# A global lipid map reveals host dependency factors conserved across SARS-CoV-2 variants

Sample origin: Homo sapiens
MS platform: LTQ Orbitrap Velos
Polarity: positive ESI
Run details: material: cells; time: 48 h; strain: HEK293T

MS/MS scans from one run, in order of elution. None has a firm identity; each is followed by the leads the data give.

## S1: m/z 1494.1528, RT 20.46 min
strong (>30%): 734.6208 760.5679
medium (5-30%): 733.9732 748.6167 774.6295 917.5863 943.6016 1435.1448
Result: Ion formula probably C80H164N2NaO16P2+. Another ion of the same compound would help confirm this. Some main peaks are unassigned, so the spectrum may be mixed.

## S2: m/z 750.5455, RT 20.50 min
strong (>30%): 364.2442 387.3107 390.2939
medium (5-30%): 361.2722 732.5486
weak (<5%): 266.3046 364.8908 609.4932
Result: The ion is C43H77NO7P+. This scan alone may not settle the call.

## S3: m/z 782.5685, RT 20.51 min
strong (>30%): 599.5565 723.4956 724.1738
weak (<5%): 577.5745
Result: Probably PC O-34:2;O, C42H82NO8P, as [M+Na]+.
Peak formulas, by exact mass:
- m/z 723.4956 C39H73NaO8P+ (C3H9N lost)
- m/z 599.5565 C37H76O3P+

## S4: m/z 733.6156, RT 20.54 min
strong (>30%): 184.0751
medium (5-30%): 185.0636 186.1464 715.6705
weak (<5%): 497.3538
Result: Ion formula probably C41H84N2O6P+. The selected precursor is its M+2 isotope peak.

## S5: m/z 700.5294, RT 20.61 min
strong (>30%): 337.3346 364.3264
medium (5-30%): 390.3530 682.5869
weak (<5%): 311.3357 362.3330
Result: Probably PE 34:1, C39H76NO8P, as [M+H-H2O]+.

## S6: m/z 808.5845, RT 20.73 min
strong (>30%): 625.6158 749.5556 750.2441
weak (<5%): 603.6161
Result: The ion is C44H84NNaO8P+. This scan alone may not settle the call. Some main peaks are unassigned, so the spectrum may be mixed.

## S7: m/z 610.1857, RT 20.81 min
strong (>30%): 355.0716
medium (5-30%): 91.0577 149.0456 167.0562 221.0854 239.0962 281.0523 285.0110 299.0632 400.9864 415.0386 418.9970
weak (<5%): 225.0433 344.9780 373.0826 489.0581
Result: Likely siloxane background ion.

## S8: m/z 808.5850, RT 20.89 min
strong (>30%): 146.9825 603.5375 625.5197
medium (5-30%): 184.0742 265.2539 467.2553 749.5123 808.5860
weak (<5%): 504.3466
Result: Ion formula probably C44H84NNaO8P+. Likely class: Glycerophospholipids. This scan alone may not settle the call.
Peak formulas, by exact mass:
- m/z 808.5860 C44H84NNaO8P+ (precursor)
- m/z 749.5123 C41H75NaO8P+ (C3H9N lost)
- m/z 603.5375 C39H71O4+
- m/z 467.2553 C23H41NaO6P+
- m/z 265.2539 C18H33O+
- m/z 146.9825 C2H5NaO4P+

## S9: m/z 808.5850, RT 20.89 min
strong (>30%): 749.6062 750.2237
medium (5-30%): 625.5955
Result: Ion formula probably C44H84NNaO8P+. This scan alone may not settle the call. Some main peaks are unassigned, so the spectrum may be mixed.

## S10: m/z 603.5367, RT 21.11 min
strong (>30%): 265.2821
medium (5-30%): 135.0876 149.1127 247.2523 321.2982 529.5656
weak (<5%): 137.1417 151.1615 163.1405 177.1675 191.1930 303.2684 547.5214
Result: Ion formula probably C39H71O4+. Some main peaks are unassigned, so the spectrum may be mixed.

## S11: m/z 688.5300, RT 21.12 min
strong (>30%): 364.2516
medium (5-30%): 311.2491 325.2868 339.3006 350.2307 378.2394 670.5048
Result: Ion formula probably C38H75NO7P+. This scan alone may not settle the call.

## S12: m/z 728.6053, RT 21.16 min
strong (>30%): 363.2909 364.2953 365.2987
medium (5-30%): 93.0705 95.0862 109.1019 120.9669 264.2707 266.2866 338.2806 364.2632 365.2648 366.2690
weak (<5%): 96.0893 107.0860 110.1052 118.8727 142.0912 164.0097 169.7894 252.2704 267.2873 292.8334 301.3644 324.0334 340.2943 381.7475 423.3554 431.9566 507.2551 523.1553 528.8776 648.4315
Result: Ion formula probably C42H82NO8+.

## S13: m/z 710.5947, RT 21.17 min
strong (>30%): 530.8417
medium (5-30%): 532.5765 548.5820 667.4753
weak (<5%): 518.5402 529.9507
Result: Ion formula probably C42H80NO7+. Some main peaks are unassigned, so the spectrum may be mixed.

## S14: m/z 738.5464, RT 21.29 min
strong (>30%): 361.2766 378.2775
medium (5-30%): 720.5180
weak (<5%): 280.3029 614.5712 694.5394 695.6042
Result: Probably PC O-34:5, C42H76NO7P, as [M+H]+.
Peak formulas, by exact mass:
- m/z 378.2775 C19H41NO4P+

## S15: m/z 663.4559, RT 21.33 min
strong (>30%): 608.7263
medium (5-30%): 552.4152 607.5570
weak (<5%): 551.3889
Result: The ion is C42H64O4P+. This scan alone may not settle the call. Some main peaks are unassigned, so the spectrum may be mixed.

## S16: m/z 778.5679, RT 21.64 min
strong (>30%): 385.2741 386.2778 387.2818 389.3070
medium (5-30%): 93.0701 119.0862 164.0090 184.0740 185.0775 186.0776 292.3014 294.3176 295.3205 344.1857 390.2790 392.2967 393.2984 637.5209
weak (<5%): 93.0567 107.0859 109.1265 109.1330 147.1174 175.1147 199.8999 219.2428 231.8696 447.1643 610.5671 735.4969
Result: Ion formula probably C45H79NO7P+. The selected precursor is its M+2 isotope peak.
